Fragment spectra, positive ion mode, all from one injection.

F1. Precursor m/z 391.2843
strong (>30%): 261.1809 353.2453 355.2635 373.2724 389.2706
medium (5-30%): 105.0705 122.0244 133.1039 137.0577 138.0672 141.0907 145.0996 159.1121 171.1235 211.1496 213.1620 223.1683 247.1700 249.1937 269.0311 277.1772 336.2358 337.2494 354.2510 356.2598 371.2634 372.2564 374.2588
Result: The ion is C24H39O4+. Elutes at 4.6 min.

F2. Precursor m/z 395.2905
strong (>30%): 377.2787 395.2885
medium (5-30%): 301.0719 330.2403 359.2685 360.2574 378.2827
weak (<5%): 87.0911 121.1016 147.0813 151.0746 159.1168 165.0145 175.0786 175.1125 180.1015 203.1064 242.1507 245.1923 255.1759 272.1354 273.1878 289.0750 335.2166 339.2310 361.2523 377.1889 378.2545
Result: C22H39N2O4+; most likely C22H38N2O4 as [M+H]+. No structure assigned. A better scan would help confirm this. Confidence 0.70. Elutes at 4.6 min.
Peak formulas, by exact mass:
  87.0911 C4H11N2+
  121.1016 C9H13+
  147.0813 C10H11O+
  151.0746 C9H11O2+
  159.1168 C12H15+
  175.1125 C12H15O+
  180.1015 C10H14NO2+
  203.1064 C13H15O2+ (C9H24N2O2 lost)
  330.2403 C21H32NO2+ (CH7NO2 lost)
  359.2685 C22H35N2O2+ (2 H2O lost)
  377.2787 C22H37N2O3+ (H2O lost)
  395.2885 C22H39N2O4+ precursor

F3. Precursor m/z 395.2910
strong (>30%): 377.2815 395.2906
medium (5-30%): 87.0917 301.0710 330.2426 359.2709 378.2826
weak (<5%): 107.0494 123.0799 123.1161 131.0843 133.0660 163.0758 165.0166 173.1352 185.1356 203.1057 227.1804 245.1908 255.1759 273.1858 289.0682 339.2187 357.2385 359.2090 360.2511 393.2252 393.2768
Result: C22H39N2O4+; most likely C22H38N2O4 as [M+H]+. No structure assigned. A better scan would help confirm this. Confidence 0.70. Elutes at 4.6 min.
Peak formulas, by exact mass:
  87.0917 C4H11N2+
  123.0799 C8H11O+
  123.1161 C9H15+
  131.0843 C10H11+
  133.0660 C9H9O+
  163.0758 C10H11O2+
  203.1057 C13H15O2+ (C9H24N2O2 lost)
  245.1908 C17H25O+ (C5H14N2O3 lost)
  330.2426 C21H32NO2+ (CH7NO2 lost)
  359.2709 C22H35N2O2+ (2 H2O lost)
  360.2511 C22H34NO3+ (H2O + NH3 lost)
  377.2815 C22H37N2O3+ (H2O lost)
  395.2906 C22H39N2O4+ precursor

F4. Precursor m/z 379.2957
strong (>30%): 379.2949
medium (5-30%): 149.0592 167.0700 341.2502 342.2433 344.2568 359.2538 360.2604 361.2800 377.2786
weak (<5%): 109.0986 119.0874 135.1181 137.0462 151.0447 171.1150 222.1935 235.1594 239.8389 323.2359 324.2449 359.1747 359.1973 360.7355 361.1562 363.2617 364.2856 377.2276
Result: Best ion formula, uncertain: C22H39N2O3+. A better scan would help confirm this. Elutes at 4.6 min.

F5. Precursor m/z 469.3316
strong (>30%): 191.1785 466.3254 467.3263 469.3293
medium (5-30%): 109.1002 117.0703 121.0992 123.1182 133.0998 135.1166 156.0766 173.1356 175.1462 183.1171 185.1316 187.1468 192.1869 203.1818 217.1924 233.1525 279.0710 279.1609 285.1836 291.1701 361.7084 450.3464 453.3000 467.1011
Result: Best ion formula, uncertain: C30H45O4+. Elutes at 4.6 min.

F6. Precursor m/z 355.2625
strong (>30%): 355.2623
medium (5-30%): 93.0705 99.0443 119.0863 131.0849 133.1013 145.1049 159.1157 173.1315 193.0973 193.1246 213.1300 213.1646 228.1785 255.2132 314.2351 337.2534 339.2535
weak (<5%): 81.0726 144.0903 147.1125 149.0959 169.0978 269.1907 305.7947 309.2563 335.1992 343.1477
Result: Best ion formula, uncertain: C24H35O2+. Elutes at 4.7 min.

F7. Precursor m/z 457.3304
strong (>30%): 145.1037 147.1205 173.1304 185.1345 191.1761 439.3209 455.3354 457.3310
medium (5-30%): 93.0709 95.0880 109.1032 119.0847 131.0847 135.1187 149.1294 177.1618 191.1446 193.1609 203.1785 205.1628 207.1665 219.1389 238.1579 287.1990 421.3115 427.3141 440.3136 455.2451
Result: The ion is C29H45O4+. Some main peaks are unassigned, so the spectrum may be mixed. Elutes at 4.7 min.

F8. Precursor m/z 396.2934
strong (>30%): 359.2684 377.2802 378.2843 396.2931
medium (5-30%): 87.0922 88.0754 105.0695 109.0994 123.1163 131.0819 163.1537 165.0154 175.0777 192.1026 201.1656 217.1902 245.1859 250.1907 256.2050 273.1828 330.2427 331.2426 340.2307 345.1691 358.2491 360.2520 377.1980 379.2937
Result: Precursor loses C4H8 to 340.2307. Small ions: 88.0754 C4H10NO+, 87.0922 C4H11N2+. Formula candidates: C19H42NO7+ (score 0.38, explains 48%). Elutes at 4.7 min.

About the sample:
Organism or sample type: Mus musculus
MS platform: Bruker impact HD (Q-TOF)
Material: cecum
Time: embryonic day 17.5
Project: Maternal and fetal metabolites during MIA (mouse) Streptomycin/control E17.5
